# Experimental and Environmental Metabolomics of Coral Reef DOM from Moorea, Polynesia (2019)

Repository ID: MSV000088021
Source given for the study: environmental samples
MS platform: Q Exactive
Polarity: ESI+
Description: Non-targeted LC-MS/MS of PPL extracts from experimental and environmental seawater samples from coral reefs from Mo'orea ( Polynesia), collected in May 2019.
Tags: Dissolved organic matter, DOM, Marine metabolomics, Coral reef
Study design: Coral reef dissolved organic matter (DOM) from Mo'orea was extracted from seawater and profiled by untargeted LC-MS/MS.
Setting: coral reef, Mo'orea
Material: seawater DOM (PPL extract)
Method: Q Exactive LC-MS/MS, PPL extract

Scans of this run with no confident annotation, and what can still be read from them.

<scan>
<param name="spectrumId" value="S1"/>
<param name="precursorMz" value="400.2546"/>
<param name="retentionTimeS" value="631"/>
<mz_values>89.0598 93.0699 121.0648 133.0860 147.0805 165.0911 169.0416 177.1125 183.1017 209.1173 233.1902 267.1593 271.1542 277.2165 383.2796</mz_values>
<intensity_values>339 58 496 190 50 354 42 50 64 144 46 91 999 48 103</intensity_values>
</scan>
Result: By mass alone: 93.0699 C7H9+, 89.0598 C4H9O2+. Often a marker: 89.0598 (polyethylene glycol unit); isomers are possible. Candidate ion formulas, none certain: C17H38NO9+ (84% of fragment height).

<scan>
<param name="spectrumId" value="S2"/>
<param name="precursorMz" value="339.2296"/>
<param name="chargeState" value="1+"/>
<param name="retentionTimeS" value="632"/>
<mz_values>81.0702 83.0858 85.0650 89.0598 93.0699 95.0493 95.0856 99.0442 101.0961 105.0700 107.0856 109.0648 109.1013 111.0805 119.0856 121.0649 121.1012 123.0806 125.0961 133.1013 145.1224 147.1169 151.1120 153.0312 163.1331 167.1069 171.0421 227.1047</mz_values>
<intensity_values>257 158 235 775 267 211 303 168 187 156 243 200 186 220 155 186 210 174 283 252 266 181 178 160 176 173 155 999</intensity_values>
<label>"C6H9+" "C6H11+" "C5H9O+" "C4H9O2+" "C7H9+" "C6H7O+" "C7H11+" "C5H7O2+" "C6H13O+" "C8H9+" "C8H11+" "C7H9O+" "C8H13+" "C7H11O+" "C9H11+" "" "" "" "" "" "C8H17O2+" "C11H15+" "C10H15O+" "C4H10O4P+" "" "" "C4H12O5P+" "C8H20O5P+"</label>
</scan>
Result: Ion formula probably C16H36O5P+. This scan alone may not settle the call.

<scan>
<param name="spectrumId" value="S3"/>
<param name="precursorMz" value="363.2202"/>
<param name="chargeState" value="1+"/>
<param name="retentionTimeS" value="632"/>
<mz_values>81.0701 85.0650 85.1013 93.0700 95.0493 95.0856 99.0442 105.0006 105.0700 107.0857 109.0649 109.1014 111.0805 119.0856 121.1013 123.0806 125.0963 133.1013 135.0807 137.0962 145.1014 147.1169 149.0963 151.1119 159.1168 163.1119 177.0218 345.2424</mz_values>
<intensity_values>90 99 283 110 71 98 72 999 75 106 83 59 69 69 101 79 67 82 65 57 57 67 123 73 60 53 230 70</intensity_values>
<label>"C6H9+" "C5H9O+" "C6H13+" "C7H9+" "C6H7O+" "C7H11+" "C5H7O2+" "C3H5O2S+" "C8H9+" "C8H11+" "C7H9O+" "C8H13+" "C7H11O+" "C9H11+" "" "" "" "" "" "" "" "C11H15+" "" "C10H15O+" "C12H15+" "C11H15O+" "C6H9O4S+" ""</label>
</scan>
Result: Likely formula C18H34O5S ([M+H]+, ion C18H35O5S+). This scan alone may not settle the call.

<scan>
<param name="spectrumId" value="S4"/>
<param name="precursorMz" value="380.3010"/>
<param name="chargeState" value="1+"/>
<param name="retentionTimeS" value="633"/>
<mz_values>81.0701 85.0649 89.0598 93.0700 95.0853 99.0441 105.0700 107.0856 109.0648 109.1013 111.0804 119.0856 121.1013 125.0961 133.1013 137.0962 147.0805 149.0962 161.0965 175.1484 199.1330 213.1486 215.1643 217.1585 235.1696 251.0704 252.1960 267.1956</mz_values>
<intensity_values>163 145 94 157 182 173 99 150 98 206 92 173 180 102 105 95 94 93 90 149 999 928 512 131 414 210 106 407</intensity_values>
<label>"C6H9+" "C5H9O+" "C4H9O2+" "C7H9+" "C7H11+" "C5H7O2+" "C8H9+" "C8H11+" "C7H9O+" "C8H13+" "C7H11O+" "C9H11+" "" "" "" "" "C10H11O+" "" "C11H13O+" "C13H19+" "C11H19O3+" "" "" "" "" "" "" "C16H27O3+"</label>
</scan>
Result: Likely formula C19H38O6 ([M+NH4]+, ion C19H42NO6+).

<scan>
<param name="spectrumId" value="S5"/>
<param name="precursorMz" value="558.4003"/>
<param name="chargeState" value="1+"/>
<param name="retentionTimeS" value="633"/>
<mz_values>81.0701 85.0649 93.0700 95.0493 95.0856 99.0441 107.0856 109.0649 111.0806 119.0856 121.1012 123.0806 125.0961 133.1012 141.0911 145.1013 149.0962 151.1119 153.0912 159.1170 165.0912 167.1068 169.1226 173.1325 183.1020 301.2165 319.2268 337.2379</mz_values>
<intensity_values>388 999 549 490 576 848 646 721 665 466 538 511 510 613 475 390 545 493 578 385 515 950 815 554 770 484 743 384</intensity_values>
<label>"C6H9+" "C5H9O+" "C7H9+" "C6H7O+" "C7H11+" "C5H7O2+" "C8H11+" "C7H9O+" "C7H11O+" "C9H11+" "" "" "" "" "C8H13O2+" "" "" "C10H15O+" "" "C12H15+" "" "" "C10H17O2+" "C13H17+" "C10H15O3+" "C20H29O2+" "" "C20H33O4+"</label>
</scan>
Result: Ion formula probably C30H56NO8+.

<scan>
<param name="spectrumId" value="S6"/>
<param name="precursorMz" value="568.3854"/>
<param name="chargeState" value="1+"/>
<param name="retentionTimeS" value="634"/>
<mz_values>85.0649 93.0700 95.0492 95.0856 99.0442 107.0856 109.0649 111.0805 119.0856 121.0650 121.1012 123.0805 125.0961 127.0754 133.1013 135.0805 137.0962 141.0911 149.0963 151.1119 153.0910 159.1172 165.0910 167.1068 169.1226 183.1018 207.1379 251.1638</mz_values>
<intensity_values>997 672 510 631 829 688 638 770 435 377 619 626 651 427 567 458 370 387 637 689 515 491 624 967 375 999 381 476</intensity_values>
<label>"C5H9O+" "C7H9+" "C6H7O+" "C7H11+" "C5H7O2+" "C8H11+" "C7H9O+" "C7H11O+" "C9H11+" "" "" "" "" "" "" "" "" "C8H13O2+" "" "C10H15O+" "" "C12H15+" "" "" "C10H17O2+" "C10H15O3+" "C13H19O2+" "C15H23O3+"</label>
</scan>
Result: Likely formula C31H50O8 ([M+NH4]+, ion C31H54NO8+).

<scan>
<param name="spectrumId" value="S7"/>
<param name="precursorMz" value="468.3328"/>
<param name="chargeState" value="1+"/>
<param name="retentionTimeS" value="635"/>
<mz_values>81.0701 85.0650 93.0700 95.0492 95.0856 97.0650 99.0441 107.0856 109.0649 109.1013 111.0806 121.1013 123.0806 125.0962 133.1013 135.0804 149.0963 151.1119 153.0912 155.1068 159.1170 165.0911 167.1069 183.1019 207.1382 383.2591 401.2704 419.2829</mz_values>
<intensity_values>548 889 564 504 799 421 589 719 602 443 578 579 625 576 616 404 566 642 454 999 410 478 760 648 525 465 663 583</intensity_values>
<label>"C6H9+" "C5H9O+" "C7H9+" "C6H7O+" "C7H11+" "C6H9O+" "C5H7O2+" "C8H11+" "C7H9O+" "C8H13+" "C7H11O+" "" "" "" "" "" "" "C10H15O+" "" "C9H15O2+" "C12H15+" "" "" "C10H15O3+" "C13H19O2+" "C25H35O3+" "" ""</label>
</scan>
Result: Ion formula probably C26H46NO6+.

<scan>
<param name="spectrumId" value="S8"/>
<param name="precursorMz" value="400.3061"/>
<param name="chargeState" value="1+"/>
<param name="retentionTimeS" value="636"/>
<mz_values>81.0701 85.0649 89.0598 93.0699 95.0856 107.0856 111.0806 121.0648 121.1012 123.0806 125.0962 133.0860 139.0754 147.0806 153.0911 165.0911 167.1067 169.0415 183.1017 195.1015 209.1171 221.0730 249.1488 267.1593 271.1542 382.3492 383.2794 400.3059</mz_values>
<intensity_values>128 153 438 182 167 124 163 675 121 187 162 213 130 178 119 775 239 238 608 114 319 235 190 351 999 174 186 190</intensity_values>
<label>"C6H9+" "C5H9O+" "" "C7H9+" "C7H11+" "C8H11+" "C7H11O+" "" "" "" "" "" "" "C10H11O+" "" "" "" "" "C10H15O3+" "C11H15O3+" "C12H17O3+" "" "" "" "C14H23O5+" "" "C22H39O5+" "C22H42NO5+ (precursor)"</label>
</scan>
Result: Likely formula C22H38O5 ([M+NH4]+, ion C22H42NO5+).

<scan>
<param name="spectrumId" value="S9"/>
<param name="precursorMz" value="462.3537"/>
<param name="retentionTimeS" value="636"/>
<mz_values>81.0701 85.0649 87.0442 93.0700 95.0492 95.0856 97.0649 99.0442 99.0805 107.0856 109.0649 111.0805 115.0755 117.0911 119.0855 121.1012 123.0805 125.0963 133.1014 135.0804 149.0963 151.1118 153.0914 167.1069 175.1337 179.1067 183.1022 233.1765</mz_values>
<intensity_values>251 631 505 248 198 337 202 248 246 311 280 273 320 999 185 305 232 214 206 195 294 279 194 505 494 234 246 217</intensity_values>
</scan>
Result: By mass alone: 151.1118 C10H15O+, 119.0855 C9H11+, 117.0911 C6H13O2+, 115.0755 C6H11O2+, 111.0805 C7H11O+, 109.0649 C7H9O+, 107.0856 C8H11+, 99.0805 C6H11O+, 99.0442 C5H7O2+, 97.0649 C6H9O+, 95.0856 C7H11+, 95.0492 C6H7O+, 93.0700 C7H9+, 87.0442 C4H7O2+, 85.0649 C5H9O+, 81.0701 C6H9+.

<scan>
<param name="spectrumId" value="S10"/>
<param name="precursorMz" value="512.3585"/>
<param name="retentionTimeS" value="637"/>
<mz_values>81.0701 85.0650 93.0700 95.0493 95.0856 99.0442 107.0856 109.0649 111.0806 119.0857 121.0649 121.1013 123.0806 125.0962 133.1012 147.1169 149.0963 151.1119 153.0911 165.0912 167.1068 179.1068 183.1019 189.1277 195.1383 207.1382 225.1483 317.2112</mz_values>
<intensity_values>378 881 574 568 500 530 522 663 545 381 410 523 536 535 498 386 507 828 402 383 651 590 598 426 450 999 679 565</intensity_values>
<label>"C6H9+" "C5H9O+" "C7H9+" "C6H7O+" "C7H11+" "C5H7O2+" "C8H11+" "C7H9O+" "C7H11O+" "C9H11+" "" "" "" "" "" "C11H15+" "" "C10H15O+" "" "" "" "C11H15O2+" "C10H15O3+" "C13H17O+" "C12H19O2+" "C13H19O2+" "C13H21O3+" ""</label>
</scan>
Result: Likely formula C28H46O7 ([M+NH4]+, ion C28H50NO7+).

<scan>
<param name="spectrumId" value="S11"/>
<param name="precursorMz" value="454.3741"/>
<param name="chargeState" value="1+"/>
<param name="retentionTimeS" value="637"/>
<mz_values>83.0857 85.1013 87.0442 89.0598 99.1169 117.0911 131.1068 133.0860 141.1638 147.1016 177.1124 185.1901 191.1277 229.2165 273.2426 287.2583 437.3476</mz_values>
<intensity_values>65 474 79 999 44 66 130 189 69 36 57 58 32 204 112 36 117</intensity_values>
<label>"C6H11+" "C6H13+" "C4H7O2+" "C4H9O2+" "C7H15+" "C6H13O2+" "C7H15O2+" "" "C10H21+" "" "C8H17O4+" "C12H25O+" "" "C14H29O2+" "" "" "C23H49O7+"</label>
</scan>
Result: Tentatively CCCCCCCCCCCOCCOCCOCCOCCOCCOCCO or a related isomer (C23H48O7, [M+NH4]+). Likely class: Organooxygen compounds.

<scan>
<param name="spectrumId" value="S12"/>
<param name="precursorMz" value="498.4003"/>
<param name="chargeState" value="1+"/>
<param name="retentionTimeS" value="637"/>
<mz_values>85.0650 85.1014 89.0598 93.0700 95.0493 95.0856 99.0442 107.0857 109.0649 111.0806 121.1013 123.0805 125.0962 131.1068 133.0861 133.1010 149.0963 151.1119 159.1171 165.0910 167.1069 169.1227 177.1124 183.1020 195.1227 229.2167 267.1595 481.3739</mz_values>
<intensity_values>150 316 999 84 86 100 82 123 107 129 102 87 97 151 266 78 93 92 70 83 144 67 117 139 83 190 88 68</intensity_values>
<label>"C5H9O+" "C6H13+" "C4H9O2+" "C7H9+" "C6H7O+" "C7H11+" "C5H7O2+" "C8H11+" "C7H9O+" "C7H11O+" "" "" "" "C7H15O2+" "" "" "" "C10H15O+" "C12H15+" "" "" "C10H17O2+" "C8H17O4+" "C10H15O3+" "C8H19O5+" "C14H29O2+" "C15H23O4+" "C25H53O8+"</label>
</scan>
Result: Tentatively CCCCCCCCCCCOCCOCCOCCOCCOCCOCCOCCO or a related isomer (C25H52O8, [M+NH4]+). Likely class: Organooxygen compounds.

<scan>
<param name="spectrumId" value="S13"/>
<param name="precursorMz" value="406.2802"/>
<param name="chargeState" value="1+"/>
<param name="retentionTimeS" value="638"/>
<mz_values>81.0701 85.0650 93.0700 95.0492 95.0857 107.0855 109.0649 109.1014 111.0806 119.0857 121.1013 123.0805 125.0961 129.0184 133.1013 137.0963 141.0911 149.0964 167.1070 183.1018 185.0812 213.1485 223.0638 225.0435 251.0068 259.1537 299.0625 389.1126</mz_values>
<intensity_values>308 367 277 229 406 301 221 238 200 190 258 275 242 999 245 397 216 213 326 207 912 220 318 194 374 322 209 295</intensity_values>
<label>"C6H9+" "C5H9O+" "C7H9+" "C6H7O+" "C7H11+" "C8H11+" "C7H9O+" "C8H13+" "C7H11O+" "C9H11+" "" "" "" "C5H5O4+" "" "" "C8H13O2+" "" "" "C10H15O3+" "C9H13O4+" "C12H21O3+" "" "" "" "C13H23O5+" "" ""</label>
</scan>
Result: Ion formula probably C20H40NO7+.

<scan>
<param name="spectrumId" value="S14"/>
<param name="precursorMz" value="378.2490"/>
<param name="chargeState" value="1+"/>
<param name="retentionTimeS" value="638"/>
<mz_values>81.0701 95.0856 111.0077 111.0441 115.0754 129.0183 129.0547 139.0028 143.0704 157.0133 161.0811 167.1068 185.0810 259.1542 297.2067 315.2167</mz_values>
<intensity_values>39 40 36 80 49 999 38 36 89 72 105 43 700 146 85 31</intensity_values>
<label>"" "" "" "C6H7O2+" "C6H11O2+" "C5H5O4+" "" "" "C7H11O3+" "C6H5O5+" "C7H13O4+" "" "C9H13O4+" "C13H23O5+" "C17H29O4+" ""</label>
</scan>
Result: Tentatively Tributyl citrate, CCCCOC(=O)CC(O)(CC(=O)OCCCC)C(=O)OCCCC (C18H32O7, [M+NH4]+). Likely class: Carboxylic acids and derivatives.
Candidates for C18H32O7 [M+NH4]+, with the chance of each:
0.60 Tributyl citrate, CCCCOC(=O)CC(O)(CC(=O)OCCCC)C(=O)OCCCC
0.10 tris(2-methylpropyl) 2-hydroxypropane-1,2,3-tricarboxylate, CC(C)COC(=O)CC(O)(CC(=O)OCC(C)C)C(=O)OCC(C)C
0.04 CCCCOC(=O)CC(O)(CC(=O)OCC(C)C)C(=O)OCC(C)C
0.26 other

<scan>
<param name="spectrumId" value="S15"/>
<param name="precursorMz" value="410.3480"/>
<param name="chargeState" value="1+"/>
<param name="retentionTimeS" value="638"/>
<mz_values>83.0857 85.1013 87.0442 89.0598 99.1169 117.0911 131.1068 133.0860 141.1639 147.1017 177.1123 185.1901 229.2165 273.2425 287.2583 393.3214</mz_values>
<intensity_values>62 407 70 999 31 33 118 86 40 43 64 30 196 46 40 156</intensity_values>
<label>"C6H11+" "C6H13+" "C4H7O2+" "" "" "" "C7H15O2+" "" "" "C7H15O3+" "" "" "" "" "" "C21H45O6+"</label>
</scan>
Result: Tentatively 2-[2-[2-[2-(2-undecoxyethoxy)ethoxy]ethoxy]ethoxy]ethanol, CCCCCCCCCCCOCCOCCOCCOCCOCCO or a related isomer (C21H44O6, [M+NH4]+). Likely class: Organooxygen compounds.

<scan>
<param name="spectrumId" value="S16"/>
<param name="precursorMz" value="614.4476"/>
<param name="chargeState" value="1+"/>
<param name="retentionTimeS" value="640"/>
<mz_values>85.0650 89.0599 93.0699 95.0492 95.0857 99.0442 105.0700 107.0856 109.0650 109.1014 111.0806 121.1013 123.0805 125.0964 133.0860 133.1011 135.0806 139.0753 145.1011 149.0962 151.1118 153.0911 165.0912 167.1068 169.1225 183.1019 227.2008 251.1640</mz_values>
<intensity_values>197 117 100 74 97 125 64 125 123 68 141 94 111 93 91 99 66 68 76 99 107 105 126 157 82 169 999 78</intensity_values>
<label>"C5H9O+" "C4H9O2+" "C7H9+" "C6H7O+" "C7H11+" "C5H7O2+" "C8H9+" "C8H11+" "C7H9O+" "C8H13+" "C7H11O+" "" "" "" "" "" "" "" "" "" "C10H15O+" "" "" "" "C10H17O2+" "C10H15O3+" "C14H27O2+" "C15H23O3+"</label>
</scan>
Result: Tentatively CCCCCCCCCCCC(=O)OCCOCCOCCOCCOCCOCCOCCOCCOCCO or a related isomer (C30H60O11, [M+NH4]+).
Candidates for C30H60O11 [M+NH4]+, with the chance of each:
0.25 CCCCCCCCCCCC(=O)OCCOCCOCCOCCOCCOCCOCCOCCOCCO
0.75 other

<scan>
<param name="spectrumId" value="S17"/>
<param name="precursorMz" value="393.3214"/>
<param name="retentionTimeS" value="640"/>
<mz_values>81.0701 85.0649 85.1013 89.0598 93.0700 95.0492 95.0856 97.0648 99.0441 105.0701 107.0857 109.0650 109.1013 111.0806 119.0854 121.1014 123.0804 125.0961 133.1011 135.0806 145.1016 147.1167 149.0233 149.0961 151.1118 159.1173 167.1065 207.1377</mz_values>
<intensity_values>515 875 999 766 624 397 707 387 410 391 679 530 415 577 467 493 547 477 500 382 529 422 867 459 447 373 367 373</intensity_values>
<label>"C6H9+" "C5H9O+" "C6H13+" "" "C7H9+" "C6H7O+" "C7H11+" "C6H9O+" "C5H7O2+" "C8H9+" "C8H11+" "C7H9O+" "C8H13+" "C7H11O+" "C9H11+" "" "" "" "" "" "" "C11H15+" "" "" "C10H15O+" "C12H15+" "" "C13H19O2+"</label>
</scan>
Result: Likely formula C21H44O6 ([M+H]+, ion C21H45O6+). Likely class: Organooxygen compounds. This scan alone may not settle the call.

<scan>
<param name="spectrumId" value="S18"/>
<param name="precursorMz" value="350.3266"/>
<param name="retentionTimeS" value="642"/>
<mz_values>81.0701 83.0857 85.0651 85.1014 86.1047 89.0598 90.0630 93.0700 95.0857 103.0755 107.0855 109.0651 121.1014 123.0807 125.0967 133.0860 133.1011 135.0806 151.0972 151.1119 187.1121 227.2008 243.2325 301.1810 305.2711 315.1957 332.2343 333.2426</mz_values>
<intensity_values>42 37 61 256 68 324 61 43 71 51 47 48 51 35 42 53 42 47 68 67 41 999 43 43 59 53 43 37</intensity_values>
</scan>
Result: Composition C19H44NO4+; not identified further. This scan alone may not settle the call.

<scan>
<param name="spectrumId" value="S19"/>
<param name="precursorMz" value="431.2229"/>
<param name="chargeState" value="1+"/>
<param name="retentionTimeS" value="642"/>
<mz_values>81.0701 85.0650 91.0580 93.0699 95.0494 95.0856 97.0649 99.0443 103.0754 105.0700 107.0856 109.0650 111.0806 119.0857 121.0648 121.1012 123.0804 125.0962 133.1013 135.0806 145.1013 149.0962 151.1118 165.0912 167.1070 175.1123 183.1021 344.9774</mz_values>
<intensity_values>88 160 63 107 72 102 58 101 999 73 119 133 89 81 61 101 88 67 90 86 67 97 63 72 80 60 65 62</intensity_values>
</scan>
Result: By mass alone: 151.1118 C10H15O+, 119.0857 C9H11+, 111.0806 C7H11O+, 109.0650 C7H9O+, 107.0856 C8H11+, 105.0700 C8H9+, 103.0754 C5H11O2+, 99.0443 C5H7O2+, 97.0649 C6H9O+, 95.0856 C7H11+, 95.0494 C6H7O+, 93.0699 C7H9+, 85.0650 C5H9O+, 81.0701 C6H9+. Candidate ion formulas, none certain: C28H31O4+ (100% of fragment height).
